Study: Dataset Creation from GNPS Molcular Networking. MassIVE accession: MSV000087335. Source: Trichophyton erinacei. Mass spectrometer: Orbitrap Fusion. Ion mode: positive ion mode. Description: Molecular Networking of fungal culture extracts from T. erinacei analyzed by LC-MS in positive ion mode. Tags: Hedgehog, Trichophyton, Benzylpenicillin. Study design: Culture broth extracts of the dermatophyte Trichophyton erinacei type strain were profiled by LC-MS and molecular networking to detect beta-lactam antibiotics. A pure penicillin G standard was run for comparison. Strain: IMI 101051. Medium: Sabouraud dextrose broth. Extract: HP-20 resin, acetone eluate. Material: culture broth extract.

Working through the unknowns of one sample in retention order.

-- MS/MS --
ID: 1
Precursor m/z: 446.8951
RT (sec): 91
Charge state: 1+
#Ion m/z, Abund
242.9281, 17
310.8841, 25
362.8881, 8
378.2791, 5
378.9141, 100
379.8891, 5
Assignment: Reads as inorganic or metal-containing ion. Estimated probability 0.65.

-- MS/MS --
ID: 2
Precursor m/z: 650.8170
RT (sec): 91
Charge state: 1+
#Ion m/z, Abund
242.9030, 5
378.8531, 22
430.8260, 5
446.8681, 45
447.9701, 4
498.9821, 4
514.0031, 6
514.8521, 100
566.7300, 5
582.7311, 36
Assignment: Reads as inorganic or metal-containing ion. Estimated probability 0.65.

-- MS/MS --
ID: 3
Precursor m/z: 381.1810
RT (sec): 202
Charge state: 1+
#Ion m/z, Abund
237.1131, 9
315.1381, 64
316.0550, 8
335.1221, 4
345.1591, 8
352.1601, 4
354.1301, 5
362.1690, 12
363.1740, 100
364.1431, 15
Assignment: Tentative composition C22H25N2O4+.

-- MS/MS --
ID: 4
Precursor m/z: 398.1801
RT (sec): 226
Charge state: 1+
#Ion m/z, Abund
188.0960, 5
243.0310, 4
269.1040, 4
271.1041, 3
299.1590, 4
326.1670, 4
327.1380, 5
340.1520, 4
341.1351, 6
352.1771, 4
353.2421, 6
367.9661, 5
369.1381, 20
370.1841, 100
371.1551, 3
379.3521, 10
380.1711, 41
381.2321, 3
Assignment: Tentative composition C19H28NO8+. Estimated probability 0.62.
Assigned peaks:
- 352.1771 C18H26NO6+ (loss of CH2O2)
- 370.1841 C18H28NO7+ (loss of CO)
- 380.1711 C19H26NO7+ (loss of H2O)

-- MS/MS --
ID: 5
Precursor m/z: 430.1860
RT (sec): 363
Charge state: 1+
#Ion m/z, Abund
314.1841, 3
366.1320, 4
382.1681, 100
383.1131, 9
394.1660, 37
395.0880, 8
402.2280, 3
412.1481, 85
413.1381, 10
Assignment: Tentative composition C23H28NO7+. Estimated probability 0.64.
Assigned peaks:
- 366.1320 C21H20NO5+ (loss of C2H8O2)
- 382.1681 C22H24NO5+ (loss of CH4O2)
- 394.1660 C23H24NO5+ (loss of 2 H2O)

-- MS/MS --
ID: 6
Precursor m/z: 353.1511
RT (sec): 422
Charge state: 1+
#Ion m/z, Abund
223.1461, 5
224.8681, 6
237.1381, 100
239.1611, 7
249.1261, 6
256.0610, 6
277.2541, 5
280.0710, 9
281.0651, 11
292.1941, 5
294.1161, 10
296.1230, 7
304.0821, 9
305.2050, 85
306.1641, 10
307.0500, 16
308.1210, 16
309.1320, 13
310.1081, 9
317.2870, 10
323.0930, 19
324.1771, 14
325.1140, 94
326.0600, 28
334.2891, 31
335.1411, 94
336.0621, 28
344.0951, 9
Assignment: Ion C20H21N2O4+, likely [M+H]+ of C20H20N2O4; structure open. Much of the strong signal is not assigned to this ion.

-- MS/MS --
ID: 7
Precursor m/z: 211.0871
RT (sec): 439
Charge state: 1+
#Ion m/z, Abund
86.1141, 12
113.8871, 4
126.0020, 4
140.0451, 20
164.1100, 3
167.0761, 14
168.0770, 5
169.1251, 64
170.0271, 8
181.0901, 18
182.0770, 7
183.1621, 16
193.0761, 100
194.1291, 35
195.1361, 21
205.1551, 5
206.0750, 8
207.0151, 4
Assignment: Tentative composition C13H11N2O+. Much of the strong signal is not assigned to this ion.

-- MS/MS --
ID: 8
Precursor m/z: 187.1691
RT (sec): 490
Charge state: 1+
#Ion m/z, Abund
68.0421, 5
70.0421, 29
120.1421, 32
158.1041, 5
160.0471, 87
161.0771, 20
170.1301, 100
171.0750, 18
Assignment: Tentative composition C11H23O2+. Much of the strong signal is not assigned to this ion.

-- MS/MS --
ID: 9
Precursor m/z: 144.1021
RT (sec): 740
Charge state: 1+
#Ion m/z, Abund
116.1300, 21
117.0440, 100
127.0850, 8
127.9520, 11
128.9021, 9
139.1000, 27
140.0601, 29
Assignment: Tentative composition C7H14NO2+. Much of the strong signal is not assigned to this ion.

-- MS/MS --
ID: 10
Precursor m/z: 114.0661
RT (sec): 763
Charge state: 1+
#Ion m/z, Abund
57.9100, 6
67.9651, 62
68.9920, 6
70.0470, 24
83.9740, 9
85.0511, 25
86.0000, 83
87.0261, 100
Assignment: Tentative composition C4H8N3O+. Much of the strong signal is not assigned to this ion.

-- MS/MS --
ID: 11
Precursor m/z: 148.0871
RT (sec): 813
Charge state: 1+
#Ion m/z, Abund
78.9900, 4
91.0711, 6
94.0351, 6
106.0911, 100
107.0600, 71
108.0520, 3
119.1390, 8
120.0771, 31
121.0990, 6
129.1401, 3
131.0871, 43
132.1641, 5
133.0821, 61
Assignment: Tentative composition C8H10N3+. The call may need more than this one scan. Much of the strong signal is not assigned to this ion.

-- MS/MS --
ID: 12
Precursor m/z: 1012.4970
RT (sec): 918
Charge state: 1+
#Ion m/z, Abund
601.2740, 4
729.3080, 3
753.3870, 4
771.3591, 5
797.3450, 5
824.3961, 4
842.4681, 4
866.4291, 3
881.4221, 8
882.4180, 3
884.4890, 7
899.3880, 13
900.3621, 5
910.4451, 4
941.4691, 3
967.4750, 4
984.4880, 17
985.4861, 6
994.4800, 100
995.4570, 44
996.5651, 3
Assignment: Tentative composition C44H66N15O13+. Estimated probability 0.58.
Chance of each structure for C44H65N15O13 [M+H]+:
- 0.20 CC(=O)NC(Cc1cnc[nH]1)C(=O)NC(Cc1c[nH]c2ccccc12)C(=O)NC(CCCN=C(N)N)C(=O)NCC(=O)NC(CC(C)C)C(=O)NC(CC(=O)O)C(=O)NC(C(=O)NC(CO)C(N)=O)C(C)O
- 0.80 other
Assigned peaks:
- 899.3880 C41H51N14O10+ (loss of C3H15NO3)
- 900.3621 C36H50N15O13+ (loss of C8H16)
- 985.4861 C43H65N14O13+ (loss of HCN)
- 994.4800 C44H64N15O12+ (loss of H2O)

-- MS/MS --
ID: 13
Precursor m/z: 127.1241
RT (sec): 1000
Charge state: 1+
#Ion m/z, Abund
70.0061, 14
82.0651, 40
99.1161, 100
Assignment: Ion C7H15N2+, likely [M+H]+ of C7H14N2; structure open.

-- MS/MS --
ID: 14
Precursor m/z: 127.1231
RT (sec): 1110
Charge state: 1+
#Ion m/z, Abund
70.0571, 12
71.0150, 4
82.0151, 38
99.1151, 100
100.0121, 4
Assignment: Tentative composition C7H15N2+. Much of the strong signal is not assigned to this ion.

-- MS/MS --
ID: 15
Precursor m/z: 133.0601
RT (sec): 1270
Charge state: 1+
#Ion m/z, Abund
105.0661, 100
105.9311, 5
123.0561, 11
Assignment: Ion C4H9N2O3+, likely [M+H]+ of C4H8N2O3; structure open. Likely class: Carboxylic acids and derivatives. Estimated probability 0.76.
Assigned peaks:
- 105.0661 C3H9N2O2+ (loss of CO)
